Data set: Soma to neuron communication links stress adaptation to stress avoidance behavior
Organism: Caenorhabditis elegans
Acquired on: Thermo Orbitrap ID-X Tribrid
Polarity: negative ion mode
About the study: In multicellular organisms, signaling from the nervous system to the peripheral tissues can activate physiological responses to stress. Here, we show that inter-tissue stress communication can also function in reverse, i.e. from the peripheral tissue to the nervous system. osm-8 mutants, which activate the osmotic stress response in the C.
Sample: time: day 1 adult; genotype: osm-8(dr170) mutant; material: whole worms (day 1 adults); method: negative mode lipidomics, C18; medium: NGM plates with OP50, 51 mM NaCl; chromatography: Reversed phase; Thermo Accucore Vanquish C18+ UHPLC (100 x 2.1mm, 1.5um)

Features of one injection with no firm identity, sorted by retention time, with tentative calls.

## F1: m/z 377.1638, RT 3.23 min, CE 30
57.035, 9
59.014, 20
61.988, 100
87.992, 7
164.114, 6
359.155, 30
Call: No confident formula. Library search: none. The spectrum may be mixed.

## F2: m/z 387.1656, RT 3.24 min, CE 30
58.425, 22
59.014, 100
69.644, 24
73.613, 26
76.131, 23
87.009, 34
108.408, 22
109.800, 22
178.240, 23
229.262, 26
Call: The ion is C18H27O9-. Some main peaks are unassigned, so the spectrum may be mixed. The spectrum may be mixed.

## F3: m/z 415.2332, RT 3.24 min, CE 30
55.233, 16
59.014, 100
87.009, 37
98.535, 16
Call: Tentative composition C21H35O8-. (p = 0.65) The spectrum may be mixed.
Fragment ions: 87.009 C3H3O3-; 59.014 C2H3O2-

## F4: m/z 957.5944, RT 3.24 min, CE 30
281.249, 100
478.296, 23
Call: Tentative composition C46H91N2O14P2-. Likely class: Glycerophospholipids. (p = 0.82).
Fragment ions: 478.296 C30H40NO4-; 281.249 C18H33O2-

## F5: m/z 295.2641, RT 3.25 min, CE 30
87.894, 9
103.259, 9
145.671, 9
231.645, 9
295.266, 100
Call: Tentative composition C19H35O2-. This scan alone may not settle the call.

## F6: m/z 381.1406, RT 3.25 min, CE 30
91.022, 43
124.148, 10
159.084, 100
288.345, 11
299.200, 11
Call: Candidate ion formulas, none certain: C19H26ClN2O2S-, score 0.45. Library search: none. The spectrum may be mixed.

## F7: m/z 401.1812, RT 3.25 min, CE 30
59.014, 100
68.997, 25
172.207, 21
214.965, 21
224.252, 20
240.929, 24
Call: Tentative composition C19H29O9-. The spectrum may be mixed.

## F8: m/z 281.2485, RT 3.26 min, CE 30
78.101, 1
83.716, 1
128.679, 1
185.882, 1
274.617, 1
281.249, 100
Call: The ion is C18H33O2-. This scan alone may not settle the call.

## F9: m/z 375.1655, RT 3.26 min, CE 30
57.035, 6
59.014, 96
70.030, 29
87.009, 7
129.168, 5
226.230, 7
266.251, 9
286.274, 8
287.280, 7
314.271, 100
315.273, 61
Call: The ion is C17H27O9-. This scan alone may not settle the call. Some main peaks are unassigned, so the spectrum may be mixed. The spectrum may be mixed.

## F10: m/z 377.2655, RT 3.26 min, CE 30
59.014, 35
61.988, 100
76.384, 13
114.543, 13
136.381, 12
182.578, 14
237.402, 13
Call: Tentative composition C21H38NaO4-. Another ion of the same compound would help confirm this. Some main peaks are unassigned, so the spectrum may be mixed. The spectrum may be mixed.

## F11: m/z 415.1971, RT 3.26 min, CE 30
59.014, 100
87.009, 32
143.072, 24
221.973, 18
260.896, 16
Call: Tentative composition C20H31O9-. (p = 0.71) The spectrum may be mixed.
Fragment ions: 143.072 C7H11O3-; 87.009 C3H3O3-; 59.014 C2H3O2-

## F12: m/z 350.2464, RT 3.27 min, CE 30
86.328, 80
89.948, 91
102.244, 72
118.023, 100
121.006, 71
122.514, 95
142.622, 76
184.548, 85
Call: The ion is C18H37ClNO3-. Another ion of the same compound would help confirm this. Some main peaks are unassigned, so the spectrum may be mixed.

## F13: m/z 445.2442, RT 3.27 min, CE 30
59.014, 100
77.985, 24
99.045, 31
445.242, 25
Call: Tentative composition C22H37O9-. This scan alone may not settle the call. (p = 0.74) The spectrum may be mixed.
Fragment ions: 445.242 C22H37O9- (precursor); 99.045 C5H7O2-; 59.014 C2H3O2-

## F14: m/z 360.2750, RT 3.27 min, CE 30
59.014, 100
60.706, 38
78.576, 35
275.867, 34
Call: The ion is C19H38NO5-. This scan alone may not settle the call. Some main peaks are unassigned, so the spectrum may be mixed.

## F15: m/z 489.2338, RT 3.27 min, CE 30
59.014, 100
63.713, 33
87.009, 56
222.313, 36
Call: Tentative composition C23H37O11-. Another ion of the same compound would help confirm this. (p = 0.75) The spectrum may be mixed.
Fragment ions: 87.009 C3H3O3-; 59.014 C2H3O2-

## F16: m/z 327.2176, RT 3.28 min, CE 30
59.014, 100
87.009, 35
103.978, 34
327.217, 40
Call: Tentative composition C18H31O5-. (p = 0.88) The spectrum may be mixed.
Fragment ions: 327.217 C18H31O5- (precursor); 87.009 C3H3O3-; 59.014 C2H3O2-

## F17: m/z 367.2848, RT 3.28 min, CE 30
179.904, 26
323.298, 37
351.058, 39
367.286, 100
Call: C22H39O4-; most likely C22H40O4 as [M-H]-. No structure assigned. The spectrum may be mixed.

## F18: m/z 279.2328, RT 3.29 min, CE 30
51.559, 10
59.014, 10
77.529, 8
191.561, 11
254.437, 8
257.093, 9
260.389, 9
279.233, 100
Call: The ion is C18H31O2-. Another ion of the same compound would help confirm this.

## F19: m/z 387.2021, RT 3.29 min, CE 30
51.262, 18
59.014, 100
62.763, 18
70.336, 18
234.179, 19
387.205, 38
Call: The ion is C19H31O8-. This scan alone may not settle the call. (p = 0.97) The spectrum may be mixed.
Fragment ions: 387.205 C19H31O8- (precursor); 59.014 C2H3O2-

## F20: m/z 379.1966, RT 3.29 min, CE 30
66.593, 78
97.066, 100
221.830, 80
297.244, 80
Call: Tentative composition C17H31O9-. Some main peaks are unassigned, so the spectrum may be mixed.

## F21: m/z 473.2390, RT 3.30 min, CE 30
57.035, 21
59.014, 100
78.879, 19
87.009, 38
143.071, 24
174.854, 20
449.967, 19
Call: Tentative composition C23H37O10-. Another ion of the same compound would help confirm this. (p = 0.52) The spectrum may be mixed.
Fragment ions: 143.071 C7H11O3-; 87.009 C3H3O3-; 59.014 C2H3O2-; 57.035 C3H5O-

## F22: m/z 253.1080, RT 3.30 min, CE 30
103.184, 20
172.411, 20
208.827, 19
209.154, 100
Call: Tentative composition C13H17O5-. Another ion of the same compound would help confirm this. The spectrum may be mixed.
